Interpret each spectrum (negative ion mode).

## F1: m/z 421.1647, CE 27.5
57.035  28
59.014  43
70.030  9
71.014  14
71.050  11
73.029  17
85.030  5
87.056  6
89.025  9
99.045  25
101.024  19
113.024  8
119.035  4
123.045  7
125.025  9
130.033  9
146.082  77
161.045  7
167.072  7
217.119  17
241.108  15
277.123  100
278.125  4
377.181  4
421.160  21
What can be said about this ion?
Tentative formulas, best first: C17H29N2O8S-, score 0.60. The first would be C17H30N2O8S as [M-H]-. Assuming C17H29N2O8S-: fragments: 277.123 C11H21N2O4S-, 241.108 C12H17O5-, 217.119 C9H17N2O4-, 167.072 C9H11O3-, 161.045 C6H9O5-, 146.082 C6H12NO3-, 130.033 C5H8NOS-, 125.025 C6H5O3-, 123.045 C7H7O2-, 119.035 C4H7O4-, 113.024 C5H5O3-, 101.024 C4H5O3-, 99.045 C5H7O2-, 89.025 C3H5O3-, 87.056 C3H7N2O-, 85.030 C4H5O2-, 73.029 C3H5O2-, 71.050 C4H7O-, 71.014 C3H3O2-, 70.030 C3H4NO-, 59.014 C2H3O2-, 57.035 C3H5O-.

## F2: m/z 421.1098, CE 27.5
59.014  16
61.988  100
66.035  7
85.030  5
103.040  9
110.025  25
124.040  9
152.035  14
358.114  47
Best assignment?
Tentative formulas, best first: C15H21N2O12-, score 0.83. Assuming C15H21N2O12-: main product ions: 152.035 C7H6NO3-, 124.040 C6H6NO2-, 110.025 C5H4NO2-, 103.040 C4H7O3-, 85.030 C4H5O2-, 66.035 C4H4N-, 59.014 C2H3O2-.

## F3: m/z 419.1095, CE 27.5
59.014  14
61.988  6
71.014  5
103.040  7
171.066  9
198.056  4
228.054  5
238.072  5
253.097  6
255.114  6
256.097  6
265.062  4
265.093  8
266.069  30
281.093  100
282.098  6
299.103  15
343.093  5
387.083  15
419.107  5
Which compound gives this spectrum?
Low-mass fragments fit 103.040 C4H7O3-, 71.014 C3H3O2-, 59.014 C2H3O2-.

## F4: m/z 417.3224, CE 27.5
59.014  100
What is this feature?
Ion C23H45O6-, likely [M-H]- of C23H46O6; structure open. (p = 0.72).
Peak assignments: 59.014 C2H3O2-

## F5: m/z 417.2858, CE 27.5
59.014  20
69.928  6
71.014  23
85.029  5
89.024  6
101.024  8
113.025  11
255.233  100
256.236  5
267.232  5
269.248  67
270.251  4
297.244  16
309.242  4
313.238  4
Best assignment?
Ion C22H41O7-, likely [M-H]- of C22H42O7; structure open. (p = 0.96).
Possible structures for C22H42O7 [M-H]- (probability): CCCCCCCCCCCCCCCC(=O)C1(O)OC(CO)C(O)C(O)C1O: 24%; CCCCCCCCCCCCCCCC(=O)C(O)C(=O)C(O)C(O)C(O)CO (in silico): 4%; none of these: 72%
Peak assignments: 297.244 C18H33O3-; 269.248 C17H33O2-; 113.025 C5H5O3-; 101.024 C4H5O3-; 89.024 C3H5O3-; 85.029 C4H5O2-; 71.014 C3H3O2-; 59.014 C2H3O2-

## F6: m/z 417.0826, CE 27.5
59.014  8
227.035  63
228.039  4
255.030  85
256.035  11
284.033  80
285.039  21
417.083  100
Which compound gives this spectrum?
[M-H]- of C20H18O10; probably Juglanin, O=c1c(OC2OC(CO)C(O)C2O)c(-c2ccc(O)cc2)oc2cc(O)cc(O)c12 or a near isomer. (p = 0.85).
Possible structures for C20H18O10 [M-H]- (probability): Juglanin, O=c1c(OC2OC(CO)C(O)C2O)c(-c2ccc(O)cc2)oc2cc(O)cc(O)c12: 20%; Kaempferol-3-O-arabinoside, O=c1c(OC2OCC(O)C(O)C2O)c(-c2ccc(O)cc2)oc2cc(O)cc(O)c12: 14%; none of these: 66%
Peak assignments: 417.083 C20H17O10- precursor; 284.033 C15H8O6-•; 227.035 C13H7O4-; 59.014 C2H3O2-

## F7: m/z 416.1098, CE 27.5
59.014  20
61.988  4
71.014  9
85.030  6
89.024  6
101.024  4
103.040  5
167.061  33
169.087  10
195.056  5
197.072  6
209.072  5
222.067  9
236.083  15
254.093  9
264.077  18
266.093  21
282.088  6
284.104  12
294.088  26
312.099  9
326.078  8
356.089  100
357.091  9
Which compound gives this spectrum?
Losses from the precursor: C2H4O2 to 356.089. Low-mass fragments fit 103.040 C4H7O3-, 89.024 C3H5O3-, 85.030 C4H5O2-, 71.014 C3H3O2-, 59.014 C2H3O2-.

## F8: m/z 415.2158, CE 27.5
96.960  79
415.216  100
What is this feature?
Best ion formula, uncertain: C21H35O6S-. (p = 0.54).
Possible structures for C21H36O6S [M-H]- (probability): CC(OS(=O)(=O)O)C1CCC2C3CC(O)C4CC(O)CCC4(C)C3CCC12C: 8%; CC(O)(OS(=O)(=O)O)C1CCC2C3CCC4CC(O)CCC4(C)C3CCC21C: 7%; CC12CCC(OS(=O)(=O)O)CC1CCC1C2CCC2(C)C(C(O)CO)CCC12: 6%; CC(OS(=O)(=O)O)C1(O)CCC2C3CCC4CC(O)CCC4(C)C3CCC21C: 6%; CC(O)C1CCC2C3CCC4CC(O)(OS(=O)(=O)O)CCC4(C)C3CCC12C: 5%; none of these: 68%
Peak assignments: 415.216 C21H35O6S- precursor; 96.960 HO4S-

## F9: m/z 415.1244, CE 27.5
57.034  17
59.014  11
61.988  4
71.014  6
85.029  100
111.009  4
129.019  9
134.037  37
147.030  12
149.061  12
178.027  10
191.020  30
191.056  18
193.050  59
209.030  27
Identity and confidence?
Ion C18H23O11-, likely [M-H]- of C18H24O11; structure open. (p = 0.89).
Peak assignments: 209.030 C6H9O8-; 193.050 C10H9O4-; 191.056 C7H11O6-; 191.020 C6H7O7-; 178.027 C9H6O4-•; 149.061 C9H9O2-; 147.030 C5H7O5-; 134.037 C8H6O2-•; 129.019 C5H5O4-; 111.009 C5H3O3-; 85.029 C4H5O2-; 71.014 C3H3O2-; 59.014 C2H3O2-; 57.034 C3H5O-

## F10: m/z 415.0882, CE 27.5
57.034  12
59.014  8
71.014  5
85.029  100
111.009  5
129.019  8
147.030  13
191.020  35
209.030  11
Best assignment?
[M-H]- of C17H20O12; best candidate, uncertain: 2-O-sinapoyl-glucaric acid, COc1cc(C=CC(=O)OC(C(=O)O)C(O)C(O)C(O)C(=O)O)cc(OC)c1O. (p = 0.68).
Possible structures for C17H20O12 [M-H]- (probability): 2-O-sinapoyl-glucaric acid, COc1cc(C=CC(=O)OC(C(=O)O)C(O)C(O)C(O)C(=O)O)cc(OC)c1O: 68%; none of these: 32%
Peak assignments: 209.030 C6H9O8-; 191.020 C6H7O7-; 147.030 C5H7O5-; 129.019 C5H5O4-; 111.009 C5H3O3-; 85.029 C4H5O2-; 71.014 C3H3O2-; 59.014 C2H3O2-; 57.034 C3H5O-

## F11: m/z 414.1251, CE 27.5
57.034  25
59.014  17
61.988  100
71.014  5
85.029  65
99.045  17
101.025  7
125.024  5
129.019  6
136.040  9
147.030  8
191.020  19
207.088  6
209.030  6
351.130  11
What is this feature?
Low-mass fragments fit 129.019 C5H5O4-, 101.025 C4H5O3-, 99.045 C5H7O2-, 85.029 C4H5O2-, 59.014 C2H3O2-, 57.034 C3H5O-.

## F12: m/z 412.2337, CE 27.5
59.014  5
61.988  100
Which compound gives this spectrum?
Best ion formula, uncertain: C21H34NO7-. (p = 0.81).
Peak assignments: 59.014 C2H3O2-

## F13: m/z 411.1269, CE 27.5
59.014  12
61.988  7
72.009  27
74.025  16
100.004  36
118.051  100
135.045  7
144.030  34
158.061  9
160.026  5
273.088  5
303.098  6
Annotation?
Likely N6-Threonylcarbamoyladenosine, CC(O)C(NC(=O)Nc1ncnc2c1ncn2C1OC(CO)C(O)C1O)C(=O)O (C15H20N6O8, [M-H]-). (p = 0.83).
Possible structures for C15H20N6O8 [M-H]- (probability): N6-Threonylcarbamoyladenosine, CC(O)C(NC(=O)Nc1ncnc2c1ncn2C1OC(CO)C(O)C1O)C(=O)O: 83%; none of these: 17%
Peak assignments: 158.061 C10H8NO-; 144.030 C5H6NO4- (*C(=O)NC(C(=O)O)C(C)O); 135.045 C8H7O2-; 118.051 C4H8NO3- (*NC(C(=O)O)C(C)O); 100.004 C3H2NO3-; 74.025 C2H4NO2- glycinate; 72.009 C2H2NO2-; 59.014 C2H3O2- acetate or sugar cross-ring ion

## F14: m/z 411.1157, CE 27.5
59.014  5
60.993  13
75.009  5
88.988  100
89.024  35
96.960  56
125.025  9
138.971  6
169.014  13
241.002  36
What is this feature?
Low-mass fragments fit 125.025 C6H5O3-, 89.024 C3H5O3-, 75.009 C2H3O3-, 59.014 C2H3O2-.

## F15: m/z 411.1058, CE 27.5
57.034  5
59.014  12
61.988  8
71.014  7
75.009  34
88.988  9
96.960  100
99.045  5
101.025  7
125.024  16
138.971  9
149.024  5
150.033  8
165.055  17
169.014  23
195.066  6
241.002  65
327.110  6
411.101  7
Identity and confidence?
Low-mass fragments fit 125.024 C6H5O3-, 101.025 C4H5O3-, 99.045 C5H7O2-, 75.009 C2H3O3-, 71.014 C3H3O2-, 59.014 C2H3O2-.

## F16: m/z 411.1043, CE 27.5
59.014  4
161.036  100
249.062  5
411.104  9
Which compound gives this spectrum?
Best ion formula, uncertain: C17H19N2O10-. (p = 0.73).
Peak assignments: 411.104 C17H19N2O10- precursor; 249.062 C9H13O8-; 161.036 C8H5N2O2-; 59.014 C2H3O2-

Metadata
Organism listed for the study: Melia azedarach
Instrument: Q Exactive
Project: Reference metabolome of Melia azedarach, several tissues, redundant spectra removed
